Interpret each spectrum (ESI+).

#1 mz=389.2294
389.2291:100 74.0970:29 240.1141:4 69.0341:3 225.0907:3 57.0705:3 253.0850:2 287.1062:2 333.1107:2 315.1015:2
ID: The ion is C21H34NaO5+. This ion alone may not settle the call. RT 9.2 min.

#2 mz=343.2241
343.2239:100[C20H32NaO3+ (precursor)] 285.1846:13 301.2132:8[C18H30NaO2+ (loss of C2H2O)] 267.1737:7 165.0909:7[C10H13O2+] 107.0858:7[C8H11+] 95.0859:6[C7H11+] 173.1325:6[C13H17+] 81.0703:5[C6H9+] 109.1012:5[C8H13+]
ID: Tentative composition C20H32NaO3+. This ion alone may not settle the call. Confidence 0.88. RT 9.2 min.

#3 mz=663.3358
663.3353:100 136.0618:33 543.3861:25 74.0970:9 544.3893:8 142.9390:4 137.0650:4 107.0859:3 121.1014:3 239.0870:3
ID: Low-mass fragments fit 136.0618 C5H6N5+, 107.0859 C8H11+. RT 9.2 min.

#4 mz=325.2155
325.2149:100[C22H29O2+ (precursor)] 211.1480:92[C16H19+] 120.9898:71 191.1793:26[C14H23+] 85.0653:21[C5H9O+] 212.1513:17 169.1012:15[C13H13+] 95.0859:12[C7H11+] 81.0704:11[C6H9+] 225.1637:11[C17H21+]
ID: Tentative composition C22H29O2+. Confidence 0.86. RT 9.3 min.

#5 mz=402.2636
74.0970:100[C4H12N+] 57.0705:14[C4H9+] 95.0859:12[C7H11+] 331.2262:11[C21H31O3+ (loss of C3H5NO)] 289.1417:11 109.1013:11[C8H13+] 149.0963:10[C10H13O+] 81.0703:9[C6H9+] 269.1897:9[C19H25O+] 121.1016:8
ID: Tentative composition C24H36NO4+. This ion alone may not settle the call. Confidence 0.77. RT 9.2 min.

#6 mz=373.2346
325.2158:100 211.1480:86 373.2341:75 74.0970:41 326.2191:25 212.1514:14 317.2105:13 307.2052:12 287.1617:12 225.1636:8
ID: Tentative composition C21H34NaO4+. This ion alone may not settle the call. RT 9.3 min.

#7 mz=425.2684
137.0597:100[C8H9O2+] 74.0970:67 369.1660:33 147.1166:24[C11H15+] 203.1067:23[C13H15O2+] 151.0753:22[C9H11O2+] 121.1015:22 201.1632:19[C15H21+] 133.1012:17 93.0701:17[C7H9+]
ID: C27H37O4+; most likely C27H36O4 as [M+H]+. No structure assigned. Confidence 0.85. RT 9.1 min.

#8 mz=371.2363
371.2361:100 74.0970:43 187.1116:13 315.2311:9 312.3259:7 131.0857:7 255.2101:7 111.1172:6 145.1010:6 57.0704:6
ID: Candidate ion formulas, none certain: C19H35N2O3S+, score 0.19. Low-mass fragments fit 145.1010 C11H13+, 131.0857 C10H11+, 111.1172 C8H15+, 74.0970 C4H12N+, 57.0704 C4H9+. RT 9.1 min.

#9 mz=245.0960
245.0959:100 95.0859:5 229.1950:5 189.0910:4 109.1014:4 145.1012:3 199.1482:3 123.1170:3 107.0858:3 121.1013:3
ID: Low-mass fragments fit 123.1170 C9H15+, 109.1014 C8H13+, 107.0858 C8H11+, 95.0859 C7H11+. RT 9.3 min.

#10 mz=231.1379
231.1377:100[C15H19O2+ (precursor)] 215.1792:19 213.1273:16[C15H17O+ (loss of H2O)] 119.0856:10[C9H11+] 159.1167:10[C12H15+ (loss of C3H4O2)] 95.0859:9[C7H11+] 173.1323:7[C13H17+ (loss of C2H2O2)] 189.1636:7 145.1012:7[C11H13+ (loss of C4H6O2)] 107.0858:6[C8H11+]
ID: The ion is C15H19O2+. Confidence 0.99. RT 9.2 min.

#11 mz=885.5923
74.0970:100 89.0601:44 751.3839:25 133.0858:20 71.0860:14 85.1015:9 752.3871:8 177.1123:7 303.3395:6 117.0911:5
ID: Low-mass fragments fit 117.0911 C6H13O2+, 89.0601 C4H9O2+, 85.1015 C6H13+, 74.0970 C4H12N+, 71.0860 C5H11+. RT 9.2 min.

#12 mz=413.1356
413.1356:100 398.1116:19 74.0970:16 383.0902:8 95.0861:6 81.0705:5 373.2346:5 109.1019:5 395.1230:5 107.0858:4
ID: Low-mass fragments fit 107.0858 C8H11+, 95.0861 C7H11+. RT 9.2 min.

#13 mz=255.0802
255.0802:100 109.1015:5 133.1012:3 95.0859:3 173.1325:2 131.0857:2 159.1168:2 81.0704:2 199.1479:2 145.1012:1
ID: Low-mass fragments fit 159.1168 C12H15+, 145.1012 C11H13+, 131.0857 C10H11+, 109.1015 C8H13+, 95.0859 C7H11+, 81.0704 C6H9+. RT 9.3 min.

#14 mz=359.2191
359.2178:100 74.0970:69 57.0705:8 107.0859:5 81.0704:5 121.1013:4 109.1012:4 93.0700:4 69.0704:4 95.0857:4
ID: The ion is C20H32NaO4+. This ion alone may not settle the call. RT 9.2 min.

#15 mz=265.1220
95.0858:100[C7H11+] 109.1014:72 81.0704:61[C6H9+] 123.1168:46 121.1012:36 107.0857:36[C8H11+] 69.0705:30[C5H9+] 135.1167:25 93.0703:23[C7H9+] 137.1324:23
ID: Tentative composition C18H17O2+. Confidence 0.86. RT 9.2 min.

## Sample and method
Source given for the study: environmental samples
Acquired on: Q Exactive HF
Preparation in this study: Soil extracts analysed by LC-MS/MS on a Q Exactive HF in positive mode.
This injection: material: forest soil; method: positive mode LC-MS/MS, Q Exactive HF; setting: forest
Study: Tuebingen Forest Soil Meta-Metabolome
Accession: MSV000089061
